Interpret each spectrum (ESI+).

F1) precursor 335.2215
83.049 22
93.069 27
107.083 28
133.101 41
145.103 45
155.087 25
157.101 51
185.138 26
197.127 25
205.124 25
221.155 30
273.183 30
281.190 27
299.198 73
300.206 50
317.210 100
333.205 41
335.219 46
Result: Ion formula C20H31O4+; adduct and structure open. Observed at 189 s.

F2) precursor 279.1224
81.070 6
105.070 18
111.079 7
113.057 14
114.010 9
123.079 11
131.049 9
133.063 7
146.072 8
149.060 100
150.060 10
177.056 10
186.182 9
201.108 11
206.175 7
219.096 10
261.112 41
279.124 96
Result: Mass differences fit H2O to 261.112. Formula candidates: C15H19O5+ (42% of fragment height). Top candidate: [M+H]+ of C15H18O5. If C15H19O5+: fragment formulas: 261.112 C15H17O4+, 149.060 C9H9O2+, 131.049 C9H7O+, 105.070 C8H9+, 81.070 C6H9+. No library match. Observed at 179 s.

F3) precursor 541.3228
80.054 6
87.044 6 C4H7O2+
89.059 33 C4H9O2+
102.069 5
133.087 34
144.075 5
166.091 13
177.112 17 C8H17O4+
197.119 5
215.128 100 C11H19O4+
216.130 11
259.152 22
260.157 5
303.181 20
391.236 6
523.315 13
538.301 9
539.274 5
Result: Ion C25H49O12+, likely [M+H]+ of C25H48O12; structure open. This scan alone may not settle the call. Observed at 183 s.
Chance of each structure for C25H48O12 [M+H]+: O=C(O)CCCCCCCC(=O)OCCOCCOCCOCCOCCOCCOCCOCCO (in silico): 14%; something else: 86%

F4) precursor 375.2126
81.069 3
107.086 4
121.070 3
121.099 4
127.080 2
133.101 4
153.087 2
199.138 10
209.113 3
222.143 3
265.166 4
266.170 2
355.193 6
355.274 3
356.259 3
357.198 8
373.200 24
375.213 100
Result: Small ions: 133.101 C10H13+, 107.086 C8H11+, 81.069 C6H9+. No formula scored well. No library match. Observed at 189 s.

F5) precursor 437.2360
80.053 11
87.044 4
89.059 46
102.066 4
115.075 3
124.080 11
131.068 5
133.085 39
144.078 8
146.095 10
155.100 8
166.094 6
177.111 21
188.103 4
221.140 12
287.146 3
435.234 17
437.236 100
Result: [M+Na]+ of C18H38O10; best candidate, uncertain: Nonaethylene glycol, OCCOCCOCCOCCOCCOCCOCCOCCOCCO. Observed at 177 s.

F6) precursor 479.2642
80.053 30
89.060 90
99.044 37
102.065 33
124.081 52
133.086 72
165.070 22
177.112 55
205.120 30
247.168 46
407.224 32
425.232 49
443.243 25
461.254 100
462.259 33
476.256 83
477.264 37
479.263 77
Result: Ion formula probably C26H39O8+. Observed at 180 s.

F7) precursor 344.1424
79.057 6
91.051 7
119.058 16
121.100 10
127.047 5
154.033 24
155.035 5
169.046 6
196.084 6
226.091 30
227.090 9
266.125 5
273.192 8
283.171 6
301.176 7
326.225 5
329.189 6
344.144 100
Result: No formula scored well. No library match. Observed at 179 s.

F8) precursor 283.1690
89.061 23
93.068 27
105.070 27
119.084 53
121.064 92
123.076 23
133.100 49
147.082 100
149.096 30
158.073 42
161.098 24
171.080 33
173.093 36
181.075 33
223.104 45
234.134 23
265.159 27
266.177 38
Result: Small ions: 149.096 C10H13O+, 133.100 C10H13+, 121.064 C8H9O+, 105.070 C8H9+. No formula scored well. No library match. Observed at 180 s.

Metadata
Sample origin: Homo sapiens
Mass spectrometer: maXis
Sample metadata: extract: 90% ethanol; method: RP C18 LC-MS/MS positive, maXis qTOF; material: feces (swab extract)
Dataset: AMG 500 antibiotics 09222016
MassIVE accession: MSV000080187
